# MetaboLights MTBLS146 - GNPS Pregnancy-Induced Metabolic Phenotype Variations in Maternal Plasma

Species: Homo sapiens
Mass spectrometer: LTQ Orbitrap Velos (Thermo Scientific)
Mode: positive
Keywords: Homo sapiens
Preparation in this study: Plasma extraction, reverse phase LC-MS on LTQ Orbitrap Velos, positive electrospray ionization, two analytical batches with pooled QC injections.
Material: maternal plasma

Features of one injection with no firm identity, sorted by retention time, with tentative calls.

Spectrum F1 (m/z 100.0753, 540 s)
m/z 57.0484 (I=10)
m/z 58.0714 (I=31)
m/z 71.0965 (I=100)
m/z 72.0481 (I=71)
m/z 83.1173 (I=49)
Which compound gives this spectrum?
Tentative composition C5H10NO+. Some main peaks are unassigned, so the spectrum may be mixed.

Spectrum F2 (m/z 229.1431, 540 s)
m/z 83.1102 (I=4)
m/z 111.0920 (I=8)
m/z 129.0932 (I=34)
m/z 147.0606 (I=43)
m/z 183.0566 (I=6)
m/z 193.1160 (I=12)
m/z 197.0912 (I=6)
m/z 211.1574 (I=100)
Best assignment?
Composition C12H21O4+; not identified further. This scan alone may not settle the call. Some main peaks are unassigned, so the spectrum may be mixed.

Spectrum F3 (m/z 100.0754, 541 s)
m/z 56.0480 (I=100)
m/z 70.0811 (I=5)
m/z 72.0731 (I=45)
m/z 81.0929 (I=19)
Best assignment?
Composition C5H10NO+; not identified further. This scan alone may not settle the call. Confidence 0.91.
Peak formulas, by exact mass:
- 56.0480 C3H6N+ (loss of C2H4O)

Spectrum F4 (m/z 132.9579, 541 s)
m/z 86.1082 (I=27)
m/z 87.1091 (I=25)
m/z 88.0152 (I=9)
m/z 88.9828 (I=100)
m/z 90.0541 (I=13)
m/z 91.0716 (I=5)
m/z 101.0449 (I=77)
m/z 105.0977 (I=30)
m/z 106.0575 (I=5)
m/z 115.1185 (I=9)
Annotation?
Reads as inorganic or metal-containing ion. This scan alone may not settle the call. Confidence 0.55.

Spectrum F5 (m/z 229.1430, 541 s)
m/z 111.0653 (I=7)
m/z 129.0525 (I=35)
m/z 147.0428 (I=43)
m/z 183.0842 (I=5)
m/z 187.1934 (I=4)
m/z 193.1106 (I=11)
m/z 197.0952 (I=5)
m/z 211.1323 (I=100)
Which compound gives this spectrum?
Likely formula C12H20O4 ([M+H]+, ion C12H21O4+). This scan alone may not settle the call. Confidence 0.71.
Peak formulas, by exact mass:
- 211.1323 C12H19O3+ (loss of H2O)

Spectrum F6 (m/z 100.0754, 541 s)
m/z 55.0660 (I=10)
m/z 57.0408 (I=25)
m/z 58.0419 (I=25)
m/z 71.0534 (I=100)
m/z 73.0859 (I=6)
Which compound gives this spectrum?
Tentative composition C5H10NO+. Some main peaks are unassigned, so the spectrum may be mixed.

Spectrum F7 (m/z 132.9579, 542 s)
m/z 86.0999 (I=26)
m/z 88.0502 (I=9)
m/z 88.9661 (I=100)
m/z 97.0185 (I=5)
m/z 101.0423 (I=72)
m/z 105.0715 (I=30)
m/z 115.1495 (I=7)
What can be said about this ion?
Reads as inorganic or metal-containing ion. This scan alone may not settle the call. Confidence 0.60.

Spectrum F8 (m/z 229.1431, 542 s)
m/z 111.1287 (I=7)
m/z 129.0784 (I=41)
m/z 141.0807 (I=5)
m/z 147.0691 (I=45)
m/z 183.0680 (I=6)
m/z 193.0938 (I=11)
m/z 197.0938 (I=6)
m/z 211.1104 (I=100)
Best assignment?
Composition C12H21O4+; not identified further. This scan alone may not settle the call. Some main peaks are unassigned, so the spectrum may be mixed.

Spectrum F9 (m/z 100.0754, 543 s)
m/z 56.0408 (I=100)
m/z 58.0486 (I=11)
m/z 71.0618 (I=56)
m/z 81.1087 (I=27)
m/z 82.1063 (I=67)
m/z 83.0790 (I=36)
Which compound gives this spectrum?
Tentative composition C5H10NO+. Some main peaks are unassigned, so the spectrum may be mixed.

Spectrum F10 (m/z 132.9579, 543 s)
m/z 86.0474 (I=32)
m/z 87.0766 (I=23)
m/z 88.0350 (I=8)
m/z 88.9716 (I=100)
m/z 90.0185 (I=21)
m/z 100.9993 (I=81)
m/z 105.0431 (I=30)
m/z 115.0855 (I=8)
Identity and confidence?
Reads as inorganic or metal-containing ion. This scan alone may not settle the call. Confidence 0.70.

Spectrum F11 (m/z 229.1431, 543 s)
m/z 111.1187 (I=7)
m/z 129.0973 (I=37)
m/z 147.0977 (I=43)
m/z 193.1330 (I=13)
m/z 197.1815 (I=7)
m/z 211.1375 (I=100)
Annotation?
Composition C12H21O4+; not identified further. This scan alone may not settle the call. Some main peaks are unassigned, so the spectrum may be mixed.

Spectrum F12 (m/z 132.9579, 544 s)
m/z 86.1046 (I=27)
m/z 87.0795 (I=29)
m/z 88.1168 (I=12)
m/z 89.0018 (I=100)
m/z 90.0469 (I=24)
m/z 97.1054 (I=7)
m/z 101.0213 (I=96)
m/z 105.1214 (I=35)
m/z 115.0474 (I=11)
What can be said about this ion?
Reads as inorganic or metal-containing ion. This scan alone may not settle the call. Confidence 0.67.

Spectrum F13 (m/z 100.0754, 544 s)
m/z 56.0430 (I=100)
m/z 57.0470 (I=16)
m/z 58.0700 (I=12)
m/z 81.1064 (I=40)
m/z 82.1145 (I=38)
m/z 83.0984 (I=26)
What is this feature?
Tentative composition C5H10NO+. Some main peaks are unassigned, so the spectrum may be mixed.

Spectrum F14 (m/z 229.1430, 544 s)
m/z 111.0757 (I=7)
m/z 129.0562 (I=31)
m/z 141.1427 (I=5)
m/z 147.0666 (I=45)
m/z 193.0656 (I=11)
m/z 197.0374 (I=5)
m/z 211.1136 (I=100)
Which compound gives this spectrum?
Composition C12H21O4+; not identified further. This scan alone may not settle the call. Some main peaks are unassigned, so the spectrum may be mixed.

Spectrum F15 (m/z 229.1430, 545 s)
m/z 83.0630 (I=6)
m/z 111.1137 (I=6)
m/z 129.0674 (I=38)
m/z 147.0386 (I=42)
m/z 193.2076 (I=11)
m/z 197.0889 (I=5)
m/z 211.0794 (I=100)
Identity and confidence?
Tentative composition C12H21O4+. This scan alone may not settle the call. Some main peaks are unassigned, so the spectrum may be mixed.

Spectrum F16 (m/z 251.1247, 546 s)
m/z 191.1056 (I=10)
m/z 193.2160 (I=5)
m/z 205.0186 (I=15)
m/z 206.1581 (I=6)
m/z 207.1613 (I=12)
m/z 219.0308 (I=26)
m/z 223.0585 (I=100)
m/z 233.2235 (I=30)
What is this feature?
Tentative composition C12H20NaO4+. Another ion of the same compound would help confirm this. Some main peaks are unassigned, so the spectrum may be mixed.

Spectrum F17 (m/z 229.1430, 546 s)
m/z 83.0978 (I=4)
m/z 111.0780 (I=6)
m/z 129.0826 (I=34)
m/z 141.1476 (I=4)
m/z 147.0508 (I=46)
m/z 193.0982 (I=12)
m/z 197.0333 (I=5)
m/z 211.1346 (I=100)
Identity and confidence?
Tentative composition C12H21O4+. Confidence 0.57.
Peak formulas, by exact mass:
- 211.1346 C12H19O3+ (loss of H2O)

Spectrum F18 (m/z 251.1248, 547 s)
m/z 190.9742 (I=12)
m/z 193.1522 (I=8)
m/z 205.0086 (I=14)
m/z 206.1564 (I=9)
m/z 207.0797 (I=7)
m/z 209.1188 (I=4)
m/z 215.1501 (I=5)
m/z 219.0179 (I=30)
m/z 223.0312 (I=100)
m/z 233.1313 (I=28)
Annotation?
Tentative composition C12H20NaO4+. Another ion of the same compound would help confirm this. Some main peaks are unassigned, so the spectrum may be mixed.

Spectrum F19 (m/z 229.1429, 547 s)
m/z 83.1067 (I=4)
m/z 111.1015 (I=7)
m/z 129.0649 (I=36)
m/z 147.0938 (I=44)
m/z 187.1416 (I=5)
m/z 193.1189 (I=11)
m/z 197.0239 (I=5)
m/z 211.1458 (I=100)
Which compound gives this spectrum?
Tentative composition C12H21O4+. This scan alone may not settle the call. Some main peaks are unassigned, so the spectrum may be mixed.
